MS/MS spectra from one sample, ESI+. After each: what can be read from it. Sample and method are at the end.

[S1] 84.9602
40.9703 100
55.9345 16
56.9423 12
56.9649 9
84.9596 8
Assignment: Likely inorganic or metal-containing ion. (p = 0.80).

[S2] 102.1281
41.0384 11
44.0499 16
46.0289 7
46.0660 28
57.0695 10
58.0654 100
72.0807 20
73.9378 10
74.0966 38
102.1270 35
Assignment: [M+H]+ of C6H15N, probably Triethylamine, CCN(CC)CC. (p = 0.80).
Annotated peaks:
41.0384: C3H5+
44.0499: C2H6N+
46.0660: C2H8N+
57.0695: C4H9+
58.0654: C3H8N+
72.0807: C4H10N+
74.0966: C4H12N+
102.1270: C6H16N+ precursor
Ranked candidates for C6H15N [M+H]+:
Triethylamine, CCN(CC)CC (80%)
something else (20%)

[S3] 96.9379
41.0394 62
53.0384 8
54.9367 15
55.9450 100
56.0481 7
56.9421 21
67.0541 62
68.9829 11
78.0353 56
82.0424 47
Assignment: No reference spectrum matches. Formula: undetermined.

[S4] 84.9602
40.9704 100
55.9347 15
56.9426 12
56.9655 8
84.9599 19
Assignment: Likely inorganic or metal-containing ion. (p = 0.80).

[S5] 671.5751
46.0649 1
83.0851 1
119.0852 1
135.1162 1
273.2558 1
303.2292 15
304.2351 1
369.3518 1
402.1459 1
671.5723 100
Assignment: Tentatively the lipid CE 18:2 (C45H76O2, [M+Na]+). (p = 0.64).
Annotated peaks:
83.0851: C6H11+
119.0852: C9H11+
135.1162: C10H15+
303.2292: C18H32NaO2+
369.3518: C27H45+
671.5723: C45H76NaO2+ precursor

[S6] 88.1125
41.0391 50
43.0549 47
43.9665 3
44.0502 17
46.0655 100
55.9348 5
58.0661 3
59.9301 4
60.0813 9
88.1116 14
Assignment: C5H14N+; most likely C5H13N as [M+H]+. No structure assigned. Likely class: Organonitrogen compounds. (p = 0.89).
Annotated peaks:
41.0391: C3H5+
43.0549: C3H7+
44.0502: C2H6N+
46.0655: C2H8N+
60.0813: C3H10N+
88.1116: C5H14N+ precursor
Ranked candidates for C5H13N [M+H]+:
N-ethylpropan-1-amine, CCCNCC (16%)
N,N-dimethylpropan-1-amine, CCCN(C)C (8%)
N-ethylpropan-2-amine, CCNC(C)C (4%)
methanidyl-methyl-propan-2-ylazanium, [CH2-][NH+](C)C(C)C (3%)
something else (69%)

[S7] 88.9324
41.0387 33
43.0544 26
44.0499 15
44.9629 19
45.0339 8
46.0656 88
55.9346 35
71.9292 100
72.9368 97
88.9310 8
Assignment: Likely iron adduct ion: FeHO2+. (p = 0.97).

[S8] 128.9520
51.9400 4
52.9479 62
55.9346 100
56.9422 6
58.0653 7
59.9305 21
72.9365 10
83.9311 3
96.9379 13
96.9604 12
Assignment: Likely inorganic or metal-containing ion. (p = 0.80).

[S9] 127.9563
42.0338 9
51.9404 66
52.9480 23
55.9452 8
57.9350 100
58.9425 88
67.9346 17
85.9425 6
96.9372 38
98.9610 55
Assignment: Likely inorganic or metal-containing ion. (p = 0.80).

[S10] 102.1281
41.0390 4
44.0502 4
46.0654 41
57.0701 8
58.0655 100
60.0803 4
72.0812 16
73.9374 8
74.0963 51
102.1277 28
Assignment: [M+H]+ of C6H15N, probably Triethylamine, CCN(CC)CC. (p = 0.80).
Annotated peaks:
41.0390: C3H5+
44.0502: C2H6N+
46.0654: C2H8N+
57.0701: C4H9+
58.0655: C3H8N+
72.0812: C4H10N+
74.0963: C4H12N+
102.1277: C6H16N+ precursor
Ranked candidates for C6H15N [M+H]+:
Triethylamine, CCN(CC)CC (80%)
something else (20%)

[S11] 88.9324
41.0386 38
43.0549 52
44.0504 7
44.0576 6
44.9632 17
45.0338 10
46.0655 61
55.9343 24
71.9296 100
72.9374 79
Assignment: Likely iron adduct ion: FeHO2+. (p = 0.97).

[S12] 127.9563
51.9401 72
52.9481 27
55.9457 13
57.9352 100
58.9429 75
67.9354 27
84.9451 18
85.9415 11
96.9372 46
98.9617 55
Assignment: Likely inorganic or metal-containing ion. (p = 0.80).

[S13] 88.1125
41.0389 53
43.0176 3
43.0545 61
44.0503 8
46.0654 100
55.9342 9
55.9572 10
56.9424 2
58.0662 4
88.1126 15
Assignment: C5H14N+; most likely C5H13N as [M+H]+. No structure assigned. (p = 0.89).
Annotated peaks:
41.0389: C3H5+
43.0545: C3H7+
44.0503: C2H6N+
46.0654: C2H8N+
88.1126: C5H14N+ precursor
Ranked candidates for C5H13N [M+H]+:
N-ethylpropan-1-amine, CCCNCC (16%)
N,N-dimethylpropan-1-amine, CCCN(C)C (8%)
N-ethylpropan-2-amine, CCNC(C)C (4%)
methanidyl-methyl-propan-2-ylazanium, [CH2-][NH+](C)C(C)C (3%)
something else (69%)

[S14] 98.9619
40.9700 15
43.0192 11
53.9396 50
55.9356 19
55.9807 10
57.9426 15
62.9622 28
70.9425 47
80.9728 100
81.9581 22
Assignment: Likely inorganic or metal-containing ion. (p = 0.80).

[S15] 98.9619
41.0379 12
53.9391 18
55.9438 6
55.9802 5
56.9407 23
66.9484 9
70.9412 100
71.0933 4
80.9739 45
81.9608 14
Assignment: Likely inorganic or metal-containing ion. (p = 0.80).

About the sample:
Sample origin: Homo sapiens
Acquired on: 6545 Q-TOF LC/MS
Dose: 10 uL injection
Project: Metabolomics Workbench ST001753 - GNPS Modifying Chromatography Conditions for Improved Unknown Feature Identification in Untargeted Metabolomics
Keywords: GNPS
MassIVE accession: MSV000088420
